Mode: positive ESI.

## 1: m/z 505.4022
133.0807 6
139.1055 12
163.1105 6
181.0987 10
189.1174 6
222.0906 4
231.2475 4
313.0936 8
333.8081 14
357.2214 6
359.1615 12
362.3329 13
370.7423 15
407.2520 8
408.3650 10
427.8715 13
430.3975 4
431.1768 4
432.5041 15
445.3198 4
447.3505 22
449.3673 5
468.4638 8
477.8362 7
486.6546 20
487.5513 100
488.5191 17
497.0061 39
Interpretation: Tentative composition C30H53N2O4+. This scan alone may not settle the call. Some main peaks are unassigned, so the spectrum may be mixed. Eluted at 15.5 min.

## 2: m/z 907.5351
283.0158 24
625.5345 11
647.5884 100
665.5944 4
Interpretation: Composition C47H81NaO13P+; not identified further. This scan alone may not settle the call. Eluted at 15.3 min.

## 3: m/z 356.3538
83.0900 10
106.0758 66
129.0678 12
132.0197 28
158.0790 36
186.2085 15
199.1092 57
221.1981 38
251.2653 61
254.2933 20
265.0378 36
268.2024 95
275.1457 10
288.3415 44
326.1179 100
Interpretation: Composition C22H46NO2+; not identified further. Eluted at 15.5 min.

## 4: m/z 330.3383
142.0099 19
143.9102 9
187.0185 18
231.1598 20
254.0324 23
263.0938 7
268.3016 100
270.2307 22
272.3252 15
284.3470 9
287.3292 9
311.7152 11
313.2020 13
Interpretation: Composition C20H44NO2+; not identified further. Some main peaks are unassigned, so the spectrum may be mixed. Eluted at 15.5 min.

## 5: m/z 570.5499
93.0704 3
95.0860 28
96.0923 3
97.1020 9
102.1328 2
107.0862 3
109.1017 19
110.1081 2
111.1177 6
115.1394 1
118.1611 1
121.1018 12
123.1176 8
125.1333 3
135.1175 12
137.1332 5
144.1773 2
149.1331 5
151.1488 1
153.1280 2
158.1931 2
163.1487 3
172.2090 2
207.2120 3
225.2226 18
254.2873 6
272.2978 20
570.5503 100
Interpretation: Low-mass fragments fit 163.1487 C12H19+, 153.1280 C10H17O+, 151.1488 C11H19+, 149.1331 C11H17+, 137.1332 C10H17+, 135.1175 C10H15+, 125.1333 C9H17+, 123.1176 C9H15+, 121.1018 C9H13+, 111.1177 C8H15+, 109.1017 C8H13+, 107.0862 C8H11+, 97.1020 C7H13+, 95.0860 C7H11+, 93.0704 C7H9+. Eluted at 15.7 min.

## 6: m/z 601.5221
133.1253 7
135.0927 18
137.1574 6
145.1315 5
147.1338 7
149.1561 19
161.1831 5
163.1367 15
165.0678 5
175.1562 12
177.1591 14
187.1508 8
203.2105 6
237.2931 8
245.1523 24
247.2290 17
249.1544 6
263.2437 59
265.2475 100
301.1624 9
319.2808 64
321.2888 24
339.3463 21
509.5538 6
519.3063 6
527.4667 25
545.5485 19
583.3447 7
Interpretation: Tentative composition C39H69O4+. Some main peaks are unassigned, so the spectrum may be mixed. Eluted at 15.6 min.

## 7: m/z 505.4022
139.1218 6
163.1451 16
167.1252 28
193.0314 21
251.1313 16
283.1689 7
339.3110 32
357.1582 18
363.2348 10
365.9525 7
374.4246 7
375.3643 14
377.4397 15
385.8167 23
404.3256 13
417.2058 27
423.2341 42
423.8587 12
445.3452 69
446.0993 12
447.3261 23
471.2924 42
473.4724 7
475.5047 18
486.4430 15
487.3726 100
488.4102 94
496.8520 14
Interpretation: Tentative composition C30H53N2O4+. This scan alone may not settle the call. Some main peaks are unassigned, so the spectrum may be mixed. Eluted at 15.6 min.

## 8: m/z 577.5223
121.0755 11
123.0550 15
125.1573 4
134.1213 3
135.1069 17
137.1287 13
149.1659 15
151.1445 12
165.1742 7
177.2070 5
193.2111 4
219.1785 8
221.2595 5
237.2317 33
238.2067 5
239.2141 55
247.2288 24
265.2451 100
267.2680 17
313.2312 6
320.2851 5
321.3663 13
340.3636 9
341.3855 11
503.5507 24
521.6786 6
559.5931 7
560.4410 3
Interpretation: Composition C37H69O4+; not identified further. This scan alone may not settle the call. Some main peaks are unassigned, so the spectrum may be mixed. Eluted at 15.5 min.

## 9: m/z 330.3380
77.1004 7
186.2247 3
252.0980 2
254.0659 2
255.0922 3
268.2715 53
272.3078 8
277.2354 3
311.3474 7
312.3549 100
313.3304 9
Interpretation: Tentative composition C20H44NO2+. Some main peaks are unassigned, so the spectrum may be mixed. Eluted at 15.3 min.

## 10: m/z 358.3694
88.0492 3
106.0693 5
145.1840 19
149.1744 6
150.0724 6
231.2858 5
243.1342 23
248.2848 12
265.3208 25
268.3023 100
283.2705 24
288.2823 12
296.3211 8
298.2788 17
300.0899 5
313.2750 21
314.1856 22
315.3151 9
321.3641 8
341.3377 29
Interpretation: Composition C22H48NO2+; not identified further. Eluted at 15.7 min.

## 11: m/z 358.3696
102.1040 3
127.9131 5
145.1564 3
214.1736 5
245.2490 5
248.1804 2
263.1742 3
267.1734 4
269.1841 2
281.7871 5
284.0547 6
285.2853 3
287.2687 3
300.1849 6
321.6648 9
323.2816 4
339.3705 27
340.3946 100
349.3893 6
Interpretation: Tentative composition C22H48NO2+. Eluted at 15.6 min.

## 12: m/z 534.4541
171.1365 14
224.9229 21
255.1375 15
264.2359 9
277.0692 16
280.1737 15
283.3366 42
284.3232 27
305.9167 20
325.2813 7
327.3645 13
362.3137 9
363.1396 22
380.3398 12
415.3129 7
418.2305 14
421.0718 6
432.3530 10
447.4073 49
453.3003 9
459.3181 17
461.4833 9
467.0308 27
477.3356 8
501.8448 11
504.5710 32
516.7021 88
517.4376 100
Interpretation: Tentative composition C33H60NO4+. Some main peaks are unassigned, so the spectrum may be mixed. Eluted at 15.6 min.

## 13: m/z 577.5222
95.0859 41 C7H11+
97.1015 22 C7H13+
107.0864 5 C8H11+
109.1015 23 C8H13+
111.1179 7 C8H15+
121.1015 14 C9H13+
123.1175 18 C9H15+
125.1331 4 C9H17+
133.0868 4
135.1170 16 C10H15+
137.1334 11 C10H17+
149.1345 7
151.1493 5 C11H19+
158.0653 3
165.1655 3 C12H21+
199.1740 3
201.9730 3
219.2131 5
236.0617 3
237.2206 10
239.2400 7
247.2440 5 C18H31+
265.2530 3 C18H33O+
267.2716 6
280.1206 3
333.3197 3
377.3531 3
577.5206 100 precursor
Interpretation: Ion C37H69O4+, likely [M+H-H2O]+ of C37H70O5; structure open. Confidence 0.92. Eluted at 15.7 min.

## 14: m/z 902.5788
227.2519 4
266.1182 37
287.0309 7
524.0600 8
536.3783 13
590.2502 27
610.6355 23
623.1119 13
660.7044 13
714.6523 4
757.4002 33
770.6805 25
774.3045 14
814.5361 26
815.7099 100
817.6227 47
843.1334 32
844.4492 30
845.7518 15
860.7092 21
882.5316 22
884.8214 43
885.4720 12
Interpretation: Tentative composition C47H85NO13P+. Some main peaks are unassigned, so the spectrum may be mixed. Eluted at 15.4 min.

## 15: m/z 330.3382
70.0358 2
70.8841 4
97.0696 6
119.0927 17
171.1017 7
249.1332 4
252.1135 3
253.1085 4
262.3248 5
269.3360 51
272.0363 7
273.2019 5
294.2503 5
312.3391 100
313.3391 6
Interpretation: Tentative composition C20H44NO2+. Some main peaks are unassigned, so the spectrum may be mixed. Eluted at 15.7 min.

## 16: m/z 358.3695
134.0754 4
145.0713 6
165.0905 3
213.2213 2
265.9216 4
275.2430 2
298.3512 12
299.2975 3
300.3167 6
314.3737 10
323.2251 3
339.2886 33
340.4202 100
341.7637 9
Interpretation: Composition C22H48NO2+; not identified further. Eluted at 15.4 min.

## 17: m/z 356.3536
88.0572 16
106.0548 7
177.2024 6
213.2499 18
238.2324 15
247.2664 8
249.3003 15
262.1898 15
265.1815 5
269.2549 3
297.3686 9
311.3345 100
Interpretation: Composition C22H46NO2+; not identified further. Some main peaks are unassigned, so the spectrum may be mixed. Eluted at 15.7 min.

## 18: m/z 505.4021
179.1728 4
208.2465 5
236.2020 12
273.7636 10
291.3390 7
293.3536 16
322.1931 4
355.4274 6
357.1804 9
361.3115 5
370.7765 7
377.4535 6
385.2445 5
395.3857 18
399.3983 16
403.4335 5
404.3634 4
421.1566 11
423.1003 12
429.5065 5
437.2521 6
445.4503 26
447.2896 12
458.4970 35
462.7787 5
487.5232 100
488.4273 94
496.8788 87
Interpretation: Tentative composition C30H53N2O4+. This scan alone may not settle the call. Some main peaks are unassigned, so the spectrum may be mixed. Eluted at 15.3 min.

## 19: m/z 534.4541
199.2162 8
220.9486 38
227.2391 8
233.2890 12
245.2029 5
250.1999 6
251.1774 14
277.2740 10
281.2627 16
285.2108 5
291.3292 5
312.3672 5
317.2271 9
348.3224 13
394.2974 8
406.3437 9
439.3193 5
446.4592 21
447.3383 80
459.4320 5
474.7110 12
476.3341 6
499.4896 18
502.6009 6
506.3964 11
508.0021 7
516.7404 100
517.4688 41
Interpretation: Tentative composition C33H60NO4+. Some main peaks are unassigned, so the spectrum may be mixed. Eluted at 15.5 min.

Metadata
Sample origin: Homo sapiens
Acquired on: LTQ Orbitrap Velos
Run details: treatment: viral protein orf7b plasmid; time: 48 h; material: cells; strain: HEK293T
Project: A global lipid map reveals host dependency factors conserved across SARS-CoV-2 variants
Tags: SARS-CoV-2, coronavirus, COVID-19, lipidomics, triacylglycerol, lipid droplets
